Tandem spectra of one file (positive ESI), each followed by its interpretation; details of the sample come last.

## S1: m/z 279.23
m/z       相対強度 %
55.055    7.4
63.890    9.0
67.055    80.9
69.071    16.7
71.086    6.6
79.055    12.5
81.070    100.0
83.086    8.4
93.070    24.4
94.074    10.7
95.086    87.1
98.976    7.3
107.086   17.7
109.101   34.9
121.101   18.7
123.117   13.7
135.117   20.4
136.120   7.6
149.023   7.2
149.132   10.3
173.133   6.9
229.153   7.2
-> Low-mass fragments fit 83.086 C6H11+, 79.055 C6H7+, 71.086 C5H11+, 69.071 C5H9+, 67.055 C5H7+, 55.055 C4H7+. Formula: undetermined. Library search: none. Retention 351 s.

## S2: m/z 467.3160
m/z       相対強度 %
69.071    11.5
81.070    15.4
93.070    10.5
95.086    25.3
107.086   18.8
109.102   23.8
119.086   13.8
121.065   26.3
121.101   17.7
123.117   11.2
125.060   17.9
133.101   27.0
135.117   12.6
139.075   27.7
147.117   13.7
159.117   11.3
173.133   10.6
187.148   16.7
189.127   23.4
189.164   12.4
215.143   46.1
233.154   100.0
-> Low-mass fragments fit 173.133 C13H17+, 125.060 C7H9O2+, 121.065 C8H9O+, 119.086 C9H11+, 109.102 C8H13+, 107.086 C8H11+, 95.086 C7H11+, 93.070 C7H9+, 81.070 C6H9+, 69.071 C5H9+. Formula: undetermined. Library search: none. Retention 350 s.

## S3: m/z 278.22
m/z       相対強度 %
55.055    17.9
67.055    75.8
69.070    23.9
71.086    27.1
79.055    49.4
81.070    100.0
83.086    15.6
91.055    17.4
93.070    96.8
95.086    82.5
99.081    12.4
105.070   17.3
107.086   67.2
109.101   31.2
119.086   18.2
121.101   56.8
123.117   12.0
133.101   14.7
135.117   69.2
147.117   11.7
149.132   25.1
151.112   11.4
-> Best ion formula, uncertain: C18H29O2+. The selected precursor is its M+1 isotope peak. Estimated probability 0.80. Retention 350 s.

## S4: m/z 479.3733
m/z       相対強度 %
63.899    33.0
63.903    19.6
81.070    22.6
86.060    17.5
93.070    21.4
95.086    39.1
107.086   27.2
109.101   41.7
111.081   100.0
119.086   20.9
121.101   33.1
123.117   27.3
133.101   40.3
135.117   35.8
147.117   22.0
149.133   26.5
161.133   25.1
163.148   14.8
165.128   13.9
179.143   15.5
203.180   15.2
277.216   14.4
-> Low-mass fragments fit 165.128 C11H17O+, 163.148 C12H19+, 119.086 C9H11+, 111.081 C7H11O+, 109.101 C8H13+, 107.086 C8H11+, 95.086 C7H11+, 93.070 C7H9+, 86.060 C4H8NO+, 81.070 C6H9+. Formula: undetermined. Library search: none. Retention 352 s.

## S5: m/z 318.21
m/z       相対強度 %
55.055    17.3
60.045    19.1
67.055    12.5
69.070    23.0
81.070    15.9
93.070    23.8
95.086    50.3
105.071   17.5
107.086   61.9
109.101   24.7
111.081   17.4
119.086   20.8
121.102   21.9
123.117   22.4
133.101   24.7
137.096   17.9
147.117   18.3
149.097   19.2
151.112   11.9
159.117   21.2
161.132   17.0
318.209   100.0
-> Low-mass fragments fit 111.081 C7H11O+, 109.101 C8H13+, 107.086 C8H11+, 105.071 C8H9+, 95.086 C7H11+, 93.070 C7H9+, 81.070 C6H9+, 69.070 C5H9+, 67.055 C5H7+, 55.055 C4H7+. Formula: undetermined. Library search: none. Retention 350 s.

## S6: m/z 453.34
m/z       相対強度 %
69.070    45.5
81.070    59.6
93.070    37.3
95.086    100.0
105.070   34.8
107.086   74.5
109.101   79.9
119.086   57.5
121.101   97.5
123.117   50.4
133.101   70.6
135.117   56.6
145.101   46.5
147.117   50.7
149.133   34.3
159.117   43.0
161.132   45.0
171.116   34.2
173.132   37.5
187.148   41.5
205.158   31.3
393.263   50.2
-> Low-mass fragments fit 173.132 C13H17+, 119.086 C9H11+, 109.101 C8H13+, 107.086 C8H11+, 105.070 C8H9+, 95.086 C7H11+, 93.070 C7H9+, 81.070 C6H9+, 69.070 C5H9+. Formula: undetermined. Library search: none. Retention 348 s.

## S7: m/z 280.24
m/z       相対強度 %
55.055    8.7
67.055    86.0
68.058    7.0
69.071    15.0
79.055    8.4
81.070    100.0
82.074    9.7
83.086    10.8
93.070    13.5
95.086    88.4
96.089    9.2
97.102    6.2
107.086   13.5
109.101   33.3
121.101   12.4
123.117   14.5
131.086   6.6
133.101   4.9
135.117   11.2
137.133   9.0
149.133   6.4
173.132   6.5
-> Low-mass fragments fit 137.133 C10H17+, 109.101 C8H13+, 107.086 C8H11+, 97.102 C7H13+, 95.086 C7H11+, 93.070 C7H9+, 83.086 C6H11+, 81.070 C6H9+, 79.055 C6H7+, 69.071 C5H9+, 67.055 C5H7+, 55.055 C4H7+. Formula: undetermined. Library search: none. Retention 351 s.

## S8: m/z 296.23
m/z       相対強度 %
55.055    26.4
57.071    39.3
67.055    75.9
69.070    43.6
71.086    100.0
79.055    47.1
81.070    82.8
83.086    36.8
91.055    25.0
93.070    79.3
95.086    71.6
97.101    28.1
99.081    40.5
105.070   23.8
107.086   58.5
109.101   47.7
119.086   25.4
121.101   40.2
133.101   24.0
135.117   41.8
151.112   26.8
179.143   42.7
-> Composition C18H31O3+; not identified further. The selected precursor is its M+1 isotope peak. Estimated probability 0.98. Retention 350 s.

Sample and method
Source: Euphorbiaceae
MS platform: Q-Exactive Plus
Study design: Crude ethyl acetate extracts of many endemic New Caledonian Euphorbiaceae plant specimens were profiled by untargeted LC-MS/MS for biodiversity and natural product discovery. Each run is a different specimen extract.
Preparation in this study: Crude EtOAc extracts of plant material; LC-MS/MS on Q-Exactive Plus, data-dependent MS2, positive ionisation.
Material: plant crude extract
Extract: ethyl acetate
Method: Q-Exactive Plus, ddMS2, positive mode
Setting: New Caledonia
Study: New Caledonian Euphorbiaceae part2
Repository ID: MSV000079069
